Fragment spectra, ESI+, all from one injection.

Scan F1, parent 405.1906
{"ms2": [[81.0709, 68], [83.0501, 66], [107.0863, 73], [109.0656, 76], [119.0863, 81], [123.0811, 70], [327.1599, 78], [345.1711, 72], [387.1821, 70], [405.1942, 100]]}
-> C22H29O7+; most likely C22H28O7 as [M+H]+. No structure assigned. Confidence 0.85. Elutes at 8.3 min.
Peak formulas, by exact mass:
  81.0709 C6H9+
  83.0501 C5H7O+
  107.0863 C8H11+
  109.0656 C7H9O+
  119.0863 C9H11+
  345.1711 C20H25O5+ loss of C2H4O2
  387.1821 C22H27O6+ loss of H2O
  405.1942 precursor

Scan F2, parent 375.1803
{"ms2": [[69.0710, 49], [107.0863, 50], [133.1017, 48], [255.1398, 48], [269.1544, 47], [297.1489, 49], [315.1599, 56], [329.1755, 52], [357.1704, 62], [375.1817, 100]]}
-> C21H27O6+; most likely C21H26O6 as [M+H]+. No structure assigned. Confidence 0.82. Elutes at 8.4 min.
Peak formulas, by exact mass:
  69.0710 C5H9+
  107.0863 C8H11+
  255.1398 C17H19O2+
  375.1817 precursor

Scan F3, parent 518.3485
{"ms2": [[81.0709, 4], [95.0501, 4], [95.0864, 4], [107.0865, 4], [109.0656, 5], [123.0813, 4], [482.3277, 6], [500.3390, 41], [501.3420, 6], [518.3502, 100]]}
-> Best ion formula, uncertain: C30H48NO6+. Elutes at 8.4 min.

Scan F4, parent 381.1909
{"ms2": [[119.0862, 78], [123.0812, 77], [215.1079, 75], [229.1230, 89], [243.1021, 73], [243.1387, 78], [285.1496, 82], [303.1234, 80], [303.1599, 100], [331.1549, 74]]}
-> C20H29O7+; most likely C20H28O7 as [M+H]+. No structure assigned. Confidence 0.93. Elutes at 8.5 min.
Peak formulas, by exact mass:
  119.0862 C9H11+
  215.1079 C14H15O2+
  229.1230 C15H17O2+
  285.1496 C18H21O3+ loss of C2H8O4

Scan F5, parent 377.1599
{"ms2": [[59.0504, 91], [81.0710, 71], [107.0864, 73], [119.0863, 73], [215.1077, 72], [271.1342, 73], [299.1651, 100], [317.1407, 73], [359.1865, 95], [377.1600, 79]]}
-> The ion is C20H25O7+. Confidence 0.99. Elutes at 8.5 min.
Peak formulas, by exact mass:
  59.0504 C3H7O+
  81.0710 C6H9+
  107.0864 C8H11+
  119.0863 C9H11+
  215.1077 C14H15O2+
  271.1342 C17H19O3+
  317.1407 C18H21O5+ loss of C2H4O2
  377.1600 precursor

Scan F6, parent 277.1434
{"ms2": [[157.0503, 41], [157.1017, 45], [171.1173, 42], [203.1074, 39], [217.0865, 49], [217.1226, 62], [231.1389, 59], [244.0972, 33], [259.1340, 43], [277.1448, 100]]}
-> The ion is C16H21O4+. Confidence 1.00. Elutes at 8.5 min.
Peak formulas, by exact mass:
  157.0503 C7H9O4+
  157.1017 C12H13+
  171.1173 C13H15+
  203.1074 C13H15O2+ loss of C3H6O2
  217.0865 C13H13O3+ loss of C3H8O
  231.1389 C15H19O2+ loss of CH2O2
  259.1340 C16H19O3+ loss of H2O
  277.1448 precursor

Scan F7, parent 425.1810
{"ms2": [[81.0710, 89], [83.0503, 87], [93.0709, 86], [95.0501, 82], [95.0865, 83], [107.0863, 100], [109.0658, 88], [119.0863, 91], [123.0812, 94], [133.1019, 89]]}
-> Best ion formula, uncertain: C21H29O9+. Confidence 0.57. Elutes at 8.6 min.
Peak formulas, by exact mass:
  81.0710 C6H9+
  83.0503 C5H7O+
  93.0709 C7H9+
  95.0501 C6H7O+
  95.0865 C7H11+
  107.0863 C8H11+
  109.0658 C7H9O+
  119.0863 C9H11+

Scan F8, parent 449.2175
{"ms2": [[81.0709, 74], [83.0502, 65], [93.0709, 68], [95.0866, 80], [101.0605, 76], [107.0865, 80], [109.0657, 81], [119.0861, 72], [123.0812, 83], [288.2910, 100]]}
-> C24H33O8+; most likely C24H32O8 as [M+H]+. No structure assigned. Confidence 0.92. Elutes at 8.6 min.
Peak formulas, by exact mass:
  81.0709 C6H9+
  83.0502 C5H7O+
  93.0709 C7H9+
  95.0866 C7H11+
  101.0605 C5H9O2+
  107.0865 C8H11+
  109.0657 C7H9O+
  119.0861 C9H11+

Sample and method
Source given for the study: environmental samples
Study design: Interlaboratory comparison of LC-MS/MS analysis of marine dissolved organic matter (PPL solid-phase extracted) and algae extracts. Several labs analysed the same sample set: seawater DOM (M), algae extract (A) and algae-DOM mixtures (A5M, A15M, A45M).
Material: algae extract 5% in marine DOM
Extract: PPL solid-phase extraction
Method: laboratory 12
Study: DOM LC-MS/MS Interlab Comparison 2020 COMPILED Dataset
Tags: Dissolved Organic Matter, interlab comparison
